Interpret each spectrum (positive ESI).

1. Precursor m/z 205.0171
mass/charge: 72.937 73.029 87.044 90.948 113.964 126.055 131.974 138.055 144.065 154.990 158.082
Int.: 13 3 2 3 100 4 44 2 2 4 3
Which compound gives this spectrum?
Likely inorganic or metal-containing ion. Estimated probability 0.80. Observed at 6.0 min.

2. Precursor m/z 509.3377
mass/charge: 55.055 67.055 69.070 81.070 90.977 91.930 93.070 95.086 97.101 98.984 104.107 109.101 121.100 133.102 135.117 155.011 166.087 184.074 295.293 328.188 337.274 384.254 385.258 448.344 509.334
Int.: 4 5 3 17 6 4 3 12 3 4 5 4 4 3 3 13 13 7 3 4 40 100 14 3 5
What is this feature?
Small ions: 166.087 C9H12NO2+, 95.086 C7H11+, 81.070 C6H9+. Observed at 6.1 min.

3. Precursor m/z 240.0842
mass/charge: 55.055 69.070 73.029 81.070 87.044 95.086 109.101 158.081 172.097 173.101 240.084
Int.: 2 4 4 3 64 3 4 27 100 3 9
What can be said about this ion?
Best ion formula, uncertain: C9H15NNaO5+. Another ion of the same compound would help confirm this. Estimated probability 0.86. Observed at 5.9 min.

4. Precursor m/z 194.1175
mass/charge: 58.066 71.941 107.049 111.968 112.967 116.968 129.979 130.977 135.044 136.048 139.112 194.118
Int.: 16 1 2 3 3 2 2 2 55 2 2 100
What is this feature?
Precursor loses C3H9N to 135.044. Peaks explained: 135.044 C8H7O2+, 107.049 C7H7O+, 58.066 C3H8N+. [M]+ of C11H16NO2; best candidate, uncertain: (4-carboxyphenyl)methyl-trimethylazanium, C[N+](C)(C)Cc1ccc(C(=O)O)cc1. Estimated probability 0.57. Observed at 6.0 min.
Chance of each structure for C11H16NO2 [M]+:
- (4-carboxyphenyl)methyl-trimethylazanium, C[N+](C)(C)Cc1ccc(C(=O)O)cc1 0.57
- (3-carboxyphenyl)methyl-trimethylazanium, C[N+](C)(C)Cc1cccc(C(=O)O)c1 0.06
- something else 0.37

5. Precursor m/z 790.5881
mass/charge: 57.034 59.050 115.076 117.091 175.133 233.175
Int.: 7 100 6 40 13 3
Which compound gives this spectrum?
Likely CC(O)COC(C)COC(C)COC(C)COC(C)COC(C)COC(C)COC(C)COC(C)COC(C)COC(C)COC(C)COC(C)CO (C39H80O14, [M+NH4]+). Class: Organooxygen compounds. Estimated probability 0.77. Observed at 6.1 min.
Chance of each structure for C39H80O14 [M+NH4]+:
- CC(O)COC(C)COC(C)COC(C)COC(C)COC(C)COC(C)COC(C)COC(C)COC(C)COC(C)COC(C)COC(C)CO 0.77
- something else 0.23

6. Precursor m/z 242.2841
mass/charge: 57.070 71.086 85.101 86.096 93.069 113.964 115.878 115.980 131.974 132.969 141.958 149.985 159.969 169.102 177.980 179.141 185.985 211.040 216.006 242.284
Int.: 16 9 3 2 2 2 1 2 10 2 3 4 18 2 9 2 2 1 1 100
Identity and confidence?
The ion is C16H36N+. This scan alone may not settle the call. Observed at 6.1 min.

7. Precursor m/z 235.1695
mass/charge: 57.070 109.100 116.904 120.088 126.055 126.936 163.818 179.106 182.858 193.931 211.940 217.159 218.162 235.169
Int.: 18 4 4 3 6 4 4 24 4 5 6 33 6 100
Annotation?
Precursor loses H2O to 217.159, C4H8 to 179.106. Likely formula C15H22O2 ([M+H]+, ion C15H23O2+). This scan alone may not settle the call. Estimated probability 0.85. Observed at 6.2 min.
Chance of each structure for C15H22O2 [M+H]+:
- 3,5-Ditert-butyl-4-hydroxybenzaldehyde, CC(C)(C)c1cc(C=O)cc(C(C)(C)C)c1O 0.43
- 3,5-Di-tert-butylsalicylaldehyde, CC(C)(C)c1cc(C=O)c(O)c(C(C)(C)C)c1 0.09
- something else 0.48

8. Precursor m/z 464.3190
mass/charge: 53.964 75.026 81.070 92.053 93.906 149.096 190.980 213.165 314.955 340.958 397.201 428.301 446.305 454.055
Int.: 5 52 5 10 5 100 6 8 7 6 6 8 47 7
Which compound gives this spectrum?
Best ion formula, uncertain: C21H47NNaO8+. Another ion of the same compound would help confirm this. Observed at 6.0 min.

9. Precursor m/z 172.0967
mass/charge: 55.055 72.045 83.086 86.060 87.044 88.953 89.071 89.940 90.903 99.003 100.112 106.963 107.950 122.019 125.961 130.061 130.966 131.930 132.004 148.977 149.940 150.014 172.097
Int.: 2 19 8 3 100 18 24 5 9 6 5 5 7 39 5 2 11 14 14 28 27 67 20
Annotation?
Assigned ions: 100.112 C6H14N+, 87.044 C4H7O2+, 83.086 C6H11+, 72.045 C3H6NO+. Best ion formula, uncertain: C8H14NO3+. Some main peaks are unassigned, so the spectrum may be mixed. Observed at 6.2 min.

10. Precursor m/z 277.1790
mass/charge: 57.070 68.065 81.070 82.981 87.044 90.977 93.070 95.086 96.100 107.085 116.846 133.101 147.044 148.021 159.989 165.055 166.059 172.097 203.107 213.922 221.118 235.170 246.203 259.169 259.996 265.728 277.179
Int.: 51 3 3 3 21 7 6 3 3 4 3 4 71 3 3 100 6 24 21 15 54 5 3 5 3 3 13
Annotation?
Precursor loses C4H8 to 221.118. Assigned ions: 221.118 C13H17O3+, 165.055 C9H9O3+, 147.044 C9H7O2+. [M+H]+ of C17H24O3; best candidate, uncertain: 3,5-Di-tert-butyl-4-hydroxycinnamic acid, (E)-, CC(C)(C)c1cc(C=CC(=O)O)cc(C(C)(C)C)c1O. Class: Cinnamic acids and derivatives. Estimated probability 0.69. Observed at 5.9 min.
Chance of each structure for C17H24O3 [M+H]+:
- 3,5-Di-tert-butyl-4-hydroxycinnamic acid, (E)-, CC(C)(C)c1cc(C=CC(=O)O)cc(C(C)(C)C)c1O 0.69
- 6,8-ditert-butyl-2-hydroxy-2,3-dihydrochromen-4-one, CC(C)(C)c1cc2c(c(C(C)(C)C)c1)OC(O)CC2=O 0.04
- something else 0.27

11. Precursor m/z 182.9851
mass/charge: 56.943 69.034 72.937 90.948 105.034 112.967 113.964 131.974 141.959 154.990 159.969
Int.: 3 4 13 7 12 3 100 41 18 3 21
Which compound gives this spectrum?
Likely inorganic or metal-containing ion. Estimated probability 0.80. Observed at 6.2 min.

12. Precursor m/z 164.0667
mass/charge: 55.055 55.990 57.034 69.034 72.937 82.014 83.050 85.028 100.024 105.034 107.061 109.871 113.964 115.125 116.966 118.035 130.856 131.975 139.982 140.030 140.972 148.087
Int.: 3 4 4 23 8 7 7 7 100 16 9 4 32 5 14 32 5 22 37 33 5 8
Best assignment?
Small ions: 85.028 C4H5O2+, 83.050 C5H7O+, 69.034 C4H5O+. Observed at 5.9 min.

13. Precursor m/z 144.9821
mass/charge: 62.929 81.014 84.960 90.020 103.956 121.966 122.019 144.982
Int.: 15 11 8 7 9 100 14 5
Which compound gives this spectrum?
Likely inorganic or metal-containing ion. Estimated probability 0.80. Observed at 6.0 min.

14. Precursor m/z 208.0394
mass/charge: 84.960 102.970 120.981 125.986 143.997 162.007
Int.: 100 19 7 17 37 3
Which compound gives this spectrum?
Reads as calcium adduct ion (CaC7H10N3O2+). Estimated probability 0.80. Observed at 6.2 min.

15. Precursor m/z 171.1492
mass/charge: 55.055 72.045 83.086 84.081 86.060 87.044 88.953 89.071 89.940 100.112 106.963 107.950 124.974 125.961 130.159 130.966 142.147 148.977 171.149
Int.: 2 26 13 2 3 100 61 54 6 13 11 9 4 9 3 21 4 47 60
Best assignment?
Fragments: 89.071 C3H9N2O+, 83.086 C6H11+, 72.045 C3H6NO+. Likely formula C9H18N2O ([M+H]+, ion C9H19N2O+). Some main peaks are unassigned, so the spectrum may be mixed. Observed at 6.2 min.

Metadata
Source: Mus musculus
Acquired on: Q Exactive
Preparation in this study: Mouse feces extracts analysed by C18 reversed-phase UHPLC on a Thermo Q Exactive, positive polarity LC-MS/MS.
Genotype: Fpr1 knockout
Material: feces
Medium: high-fat diet
Title: SEED - Fpr1
Keywords: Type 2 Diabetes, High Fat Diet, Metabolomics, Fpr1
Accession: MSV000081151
